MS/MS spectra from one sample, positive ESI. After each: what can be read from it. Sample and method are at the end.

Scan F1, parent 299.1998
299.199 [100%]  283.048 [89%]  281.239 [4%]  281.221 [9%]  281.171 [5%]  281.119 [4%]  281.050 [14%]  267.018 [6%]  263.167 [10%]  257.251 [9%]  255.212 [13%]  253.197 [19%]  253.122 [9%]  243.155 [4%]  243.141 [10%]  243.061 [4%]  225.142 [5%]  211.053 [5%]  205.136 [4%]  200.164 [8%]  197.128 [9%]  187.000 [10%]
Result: Best ion formula, uncertain: C20H27O2+. Eluted at 958 s.

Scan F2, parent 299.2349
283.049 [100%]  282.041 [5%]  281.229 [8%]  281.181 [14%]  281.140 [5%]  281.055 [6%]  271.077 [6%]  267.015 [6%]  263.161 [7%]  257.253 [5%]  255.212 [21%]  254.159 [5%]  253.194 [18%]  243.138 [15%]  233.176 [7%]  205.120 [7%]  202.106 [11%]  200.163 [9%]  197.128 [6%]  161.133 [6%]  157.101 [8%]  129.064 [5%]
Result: Neutral losses: C2H6O to 253.194. Fragments with one fitting formula: 161.133 C12H17+. Eluted at 958 s.

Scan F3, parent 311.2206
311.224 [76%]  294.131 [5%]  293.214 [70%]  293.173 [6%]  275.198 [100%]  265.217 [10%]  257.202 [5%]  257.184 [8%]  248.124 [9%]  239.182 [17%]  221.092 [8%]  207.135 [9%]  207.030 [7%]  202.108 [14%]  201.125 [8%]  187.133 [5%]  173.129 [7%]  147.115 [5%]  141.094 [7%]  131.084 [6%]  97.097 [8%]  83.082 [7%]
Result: Likely formula C18H30O4 ([M+H]+, ion C18H31O4+). Eluted at 958 s.
Peak assignments: 131.084 C10H11+ | 187.133 C10H19O3+ | 239.182 C18H23+ | 265.217 C17H29O2+ | 275.198 C18H27O2+ | 293.214 C18H29O3+ | 311.224 C18H31O4+ (precursor)

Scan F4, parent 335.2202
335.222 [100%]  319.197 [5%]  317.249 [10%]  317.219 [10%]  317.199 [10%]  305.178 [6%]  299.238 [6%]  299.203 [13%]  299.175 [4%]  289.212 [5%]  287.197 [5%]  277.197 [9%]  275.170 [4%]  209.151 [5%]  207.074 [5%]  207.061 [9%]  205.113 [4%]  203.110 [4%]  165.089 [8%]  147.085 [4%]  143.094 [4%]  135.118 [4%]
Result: Ion formula C20H31O4+; adduct and structure open. This scan alone may not settle the call. Eluted at 958 s.

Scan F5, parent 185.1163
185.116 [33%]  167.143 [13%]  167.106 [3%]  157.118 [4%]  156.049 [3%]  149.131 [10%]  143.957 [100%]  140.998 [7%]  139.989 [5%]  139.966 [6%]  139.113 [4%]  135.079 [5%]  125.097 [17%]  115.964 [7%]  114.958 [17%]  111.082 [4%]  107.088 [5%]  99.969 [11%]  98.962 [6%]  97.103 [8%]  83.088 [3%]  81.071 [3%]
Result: Best ion formula, uncertain: C10H17O3+. Another ion of the same compound would help confirm this. Much of the strong signal is not assigned to this ion. Eluted at 962 s.

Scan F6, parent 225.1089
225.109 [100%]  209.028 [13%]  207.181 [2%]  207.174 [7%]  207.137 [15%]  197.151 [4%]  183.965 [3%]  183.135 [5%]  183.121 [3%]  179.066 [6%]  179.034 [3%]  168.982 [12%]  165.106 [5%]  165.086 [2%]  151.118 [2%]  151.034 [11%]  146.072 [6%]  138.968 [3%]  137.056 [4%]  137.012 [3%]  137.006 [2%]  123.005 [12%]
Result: Ion formula C10H18NaO4+; adduct and structure open. Another ion of the same compound would help confirm this. Eluted at 962 s.

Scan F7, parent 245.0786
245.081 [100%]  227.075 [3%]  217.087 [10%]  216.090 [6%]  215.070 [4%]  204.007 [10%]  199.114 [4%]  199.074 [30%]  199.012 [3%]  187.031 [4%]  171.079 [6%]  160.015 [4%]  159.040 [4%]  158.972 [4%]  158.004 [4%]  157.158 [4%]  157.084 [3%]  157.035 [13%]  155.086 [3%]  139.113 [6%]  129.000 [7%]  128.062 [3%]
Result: Best ion formula, uncertain: C14H13O4+. This scan alone may not settle the call. Eluted at 962 s.

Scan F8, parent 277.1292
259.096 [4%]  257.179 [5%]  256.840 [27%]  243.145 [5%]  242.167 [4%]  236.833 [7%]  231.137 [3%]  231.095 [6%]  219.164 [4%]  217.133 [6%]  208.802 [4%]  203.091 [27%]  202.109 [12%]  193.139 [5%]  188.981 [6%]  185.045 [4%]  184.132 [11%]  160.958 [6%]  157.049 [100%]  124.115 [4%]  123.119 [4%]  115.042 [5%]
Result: Ranked ion formulas (unconfirmed): C13H17N4O3+ 0.23. Eluted at 962 s.

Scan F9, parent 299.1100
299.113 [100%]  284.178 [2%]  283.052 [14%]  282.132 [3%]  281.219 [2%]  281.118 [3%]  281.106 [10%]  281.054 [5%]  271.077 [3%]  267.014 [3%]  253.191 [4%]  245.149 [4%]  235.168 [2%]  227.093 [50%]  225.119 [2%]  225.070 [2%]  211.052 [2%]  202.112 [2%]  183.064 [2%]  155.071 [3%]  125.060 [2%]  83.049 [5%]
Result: [M+Na]+ of C12H20O7; best candidate, uncertain: Triethyl citrate, CCOC(=O)CC(O)(CC(=O)OCC)C(=O)OCC. Another ion of the same compound would help confirm this. Eluted at 962 s.
Peak assignments: 83.049 C5H7O+ | 155.071 C8H11O3+ | 227.093 C11H15O5+ | 271.077 C10H16NaO7+ | 299.113 C12H20NaO7+ (precursor)

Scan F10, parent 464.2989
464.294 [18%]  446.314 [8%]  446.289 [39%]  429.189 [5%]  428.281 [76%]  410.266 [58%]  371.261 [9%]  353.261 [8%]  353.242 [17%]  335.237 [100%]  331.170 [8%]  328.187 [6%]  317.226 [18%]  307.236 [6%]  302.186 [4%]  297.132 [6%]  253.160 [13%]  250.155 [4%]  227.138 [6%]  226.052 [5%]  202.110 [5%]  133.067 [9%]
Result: [M+H]+ of C26H41NO6; best candidate, uncertain: 7-oxo-glycodeoxycholate, CC(CCC(=O)NCC(=O)O)C1CCC2C3C(=O)CC4CC(O)CCC4(C)C3CC(O)C12C. Class: Steroids and steroid derivatives. Eluted at 963 s.
Structure candidates for C26H41NO6 [M+H]+, most likely first: 7-oxo-glycodeoxycholate, CC(CCC(=O)NCC(=O)O)C1CCC2C3C(=O)CC4CC(O)CCC4(C)C3CC(O)C12C, p=55% | not listed, p=45%
Peak assignments: 226.052 C13H8NO3+ | 253.160 C18H21O+ | 297.132 C15H21O6+ | 317.226 C24H29+ | 335.237 C24H31O+ | 371.261 C24H35O3+ | 428.281 C26H38NO4+ | 446.289 C26H40NO5+

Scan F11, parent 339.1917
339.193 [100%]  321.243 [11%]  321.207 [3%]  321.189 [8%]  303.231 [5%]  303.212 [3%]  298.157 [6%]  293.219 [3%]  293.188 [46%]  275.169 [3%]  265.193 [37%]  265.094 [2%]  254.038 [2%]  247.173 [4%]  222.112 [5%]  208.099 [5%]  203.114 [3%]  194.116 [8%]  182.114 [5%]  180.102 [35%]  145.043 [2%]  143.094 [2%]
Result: Best ion formula, uncertain: C20H28NaO3+. Another ion of the same compound would help confirm this. Eluted at 964 s.
Peak assignments: 293.188 C19H26NaO+ | 339.193 C20H28NaO3+ (precursor)

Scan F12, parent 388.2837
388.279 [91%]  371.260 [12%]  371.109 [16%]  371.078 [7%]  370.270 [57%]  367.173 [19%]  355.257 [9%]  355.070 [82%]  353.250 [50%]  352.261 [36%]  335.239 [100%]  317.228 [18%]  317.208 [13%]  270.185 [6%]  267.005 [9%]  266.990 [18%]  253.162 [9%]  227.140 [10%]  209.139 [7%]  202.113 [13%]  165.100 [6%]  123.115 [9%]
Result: Likely formula C24H37NO3 ([M+H]+, ion C24H38NO3+). Eluted at 964 s.

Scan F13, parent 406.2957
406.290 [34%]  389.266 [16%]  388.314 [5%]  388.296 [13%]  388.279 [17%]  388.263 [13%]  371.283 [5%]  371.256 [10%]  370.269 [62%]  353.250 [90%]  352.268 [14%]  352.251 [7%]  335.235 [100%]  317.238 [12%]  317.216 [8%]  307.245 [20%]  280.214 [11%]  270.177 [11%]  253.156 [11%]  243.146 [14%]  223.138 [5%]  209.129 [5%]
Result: Likely formula C24H39NO4 ([M+H]+, ion C24H40NO4+). Class: Steroids and steroid derivatives. Eluted at 964 s.
Structure candidates for C24H39NO4 [M+H]+, most likely first: CC(CCC(N)=O)C1CCC2C3C(=O)CC4CC(O)CCC4(C)C3CC(O)C12C (in silico), p=15% | not listed, p=85%
Peak assignments: 307.245 C23H31+ | 335.235 C24H31O+ | 352.251 C20H34NO4+ | 353.250 C24H33O2+ | 371.256 C24H35O3+ | 389.266 C24H37O4+

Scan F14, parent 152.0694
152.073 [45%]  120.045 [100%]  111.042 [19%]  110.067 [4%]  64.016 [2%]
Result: [M+H]+ of C8H9NO2; best candidate, uncertain: Methyl anthranilate, COC(=O)c1ccccc1N. Eluted at 965 s.
Structure candidates for C8H9NO2 [M+H]+, most likely first: Methyl anthranilate, COC(=O)c1ccccc1N, p=52% | Methyl 4-aminobenzoate, COC(=O)c1ccc(N)cc1, p=3% | not listed, p=45%
Peak assignments: 120.045 C7H6NO+

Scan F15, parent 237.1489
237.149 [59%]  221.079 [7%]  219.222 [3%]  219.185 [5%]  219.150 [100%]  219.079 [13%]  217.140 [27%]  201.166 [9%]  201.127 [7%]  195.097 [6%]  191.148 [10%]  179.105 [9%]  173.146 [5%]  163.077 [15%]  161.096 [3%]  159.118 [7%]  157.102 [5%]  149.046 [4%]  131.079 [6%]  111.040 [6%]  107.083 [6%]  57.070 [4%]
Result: Best ion formula, uncertain: C14H21O3+. Much of the strong signal is not assigned to this ion. Eluted at 965 s.

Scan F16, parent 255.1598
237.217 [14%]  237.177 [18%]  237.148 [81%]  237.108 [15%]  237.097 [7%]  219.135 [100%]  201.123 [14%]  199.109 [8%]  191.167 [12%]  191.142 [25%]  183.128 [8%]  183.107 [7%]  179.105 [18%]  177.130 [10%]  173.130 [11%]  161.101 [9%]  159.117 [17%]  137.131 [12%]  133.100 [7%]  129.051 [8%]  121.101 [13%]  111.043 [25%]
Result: Likely formula C14H22O4 ([M+H]+, ion C14H23O4+). Eluted at 965 s.

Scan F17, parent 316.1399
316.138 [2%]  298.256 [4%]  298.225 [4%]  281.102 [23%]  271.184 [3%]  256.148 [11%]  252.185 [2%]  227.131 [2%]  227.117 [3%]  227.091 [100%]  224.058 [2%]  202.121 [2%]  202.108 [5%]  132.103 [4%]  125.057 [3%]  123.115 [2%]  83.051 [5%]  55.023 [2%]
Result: Best ion formula, uncertain: C14H22NO7+. Another ion of the same compound would help confirm this. Eluted at 965 s.
Peak assignments: 202.108 C9H16NO4+ | 227.091 C11H15O5+ | 281.102 C14H17O6+ | 316.138 C14H22NO7+ (precursor)

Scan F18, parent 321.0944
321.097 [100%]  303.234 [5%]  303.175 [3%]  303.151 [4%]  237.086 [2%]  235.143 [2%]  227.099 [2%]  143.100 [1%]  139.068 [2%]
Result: Best ion formula, uncertain: C14H18NaO7+. Another ion of the same compound would help confirm this. Eluted at 965 s.

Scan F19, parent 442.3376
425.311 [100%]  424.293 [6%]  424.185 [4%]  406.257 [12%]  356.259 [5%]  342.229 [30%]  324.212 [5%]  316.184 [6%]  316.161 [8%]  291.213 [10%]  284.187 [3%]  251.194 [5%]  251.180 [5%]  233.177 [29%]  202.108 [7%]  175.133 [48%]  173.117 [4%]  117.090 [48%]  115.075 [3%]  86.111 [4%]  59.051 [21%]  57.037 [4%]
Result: [M+NH4]+ of C21H44O8; probably PPG (7), CC(O)COC(C)COC(C)COC(C)COC(C)COC(C)COC(C)CO or a near isomer. Class: Organooxygen compounds. Eluted at 966 s.
Structure candidates for C21H44O8 [M+NH4]+, most likely first: PPG (7), CC(O)COC(C)COC(C)COC(C)COC(C)COC(C)COC(C)CO, p=39% | CC(O)COCC(C)OCC(C)OCC(C)OCC(C)OCC(C)OCC(C)O, p=7% | OCCCOCCCOCCCOCCCOCCCOCCCOCCCO, p=6% | not listed, p=48%
Peak assignments: 117.090 C6H13O2+ | 175.133 C9H19O3+ | 202.108 C9H16NO4+ | 233.177 C12H25O4+ | 425.311 C21H45O8+

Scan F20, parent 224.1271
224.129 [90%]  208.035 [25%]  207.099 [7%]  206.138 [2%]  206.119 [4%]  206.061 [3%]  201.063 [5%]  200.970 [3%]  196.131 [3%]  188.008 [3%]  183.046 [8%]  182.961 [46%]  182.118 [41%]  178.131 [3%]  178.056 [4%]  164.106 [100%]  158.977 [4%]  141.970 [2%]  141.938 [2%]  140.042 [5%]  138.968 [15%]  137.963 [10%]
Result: Best ion formula, uncertain: C12H18NO3+. Eluted at 966 s.
Peak assignments: 164.106 C10H14NO+ | 182.118 C10H16NO2+ | 206.119 C12H16NO2+ | 224.129 C12H18NO3+ (precursor)

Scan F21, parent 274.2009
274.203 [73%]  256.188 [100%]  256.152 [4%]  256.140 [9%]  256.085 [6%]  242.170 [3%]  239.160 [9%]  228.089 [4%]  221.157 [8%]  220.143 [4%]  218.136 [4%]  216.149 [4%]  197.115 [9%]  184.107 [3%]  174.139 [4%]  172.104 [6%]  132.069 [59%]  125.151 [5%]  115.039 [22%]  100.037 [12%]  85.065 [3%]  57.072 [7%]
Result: Ion formula C14H28NO4+; adduct and structure open. This scan alone may not settle the call. Eluted at 968 s.

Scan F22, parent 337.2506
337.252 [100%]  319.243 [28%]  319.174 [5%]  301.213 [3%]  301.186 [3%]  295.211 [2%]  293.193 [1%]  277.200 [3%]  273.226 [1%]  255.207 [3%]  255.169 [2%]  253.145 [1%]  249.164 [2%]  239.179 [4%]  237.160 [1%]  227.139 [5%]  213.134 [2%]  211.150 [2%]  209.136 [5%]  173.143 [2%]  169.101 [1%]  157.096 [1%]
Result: Ranked ion formulas (unconfirmed): C24H33O+ 0.77. Assuming C24H33O+: main product ions: 319.243 C24H31+, 293.193 C21H25O+, 249.164 C19H21+, 239.179 C18H23+, 211.150 C16H19+, 169.101 C13H13+. Eluted at 968 s.

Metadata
Organism: Aspergillus sydowii
Instrument: TripleTOF 5600
Sample metadata: treatment: 1 M NaCl (optimal); material: culture supernatant; strain: EXF-12860; method: TripleTOF 5600+ positive, Phenyl-Hexyl nanoLC; time: 4 days
Title: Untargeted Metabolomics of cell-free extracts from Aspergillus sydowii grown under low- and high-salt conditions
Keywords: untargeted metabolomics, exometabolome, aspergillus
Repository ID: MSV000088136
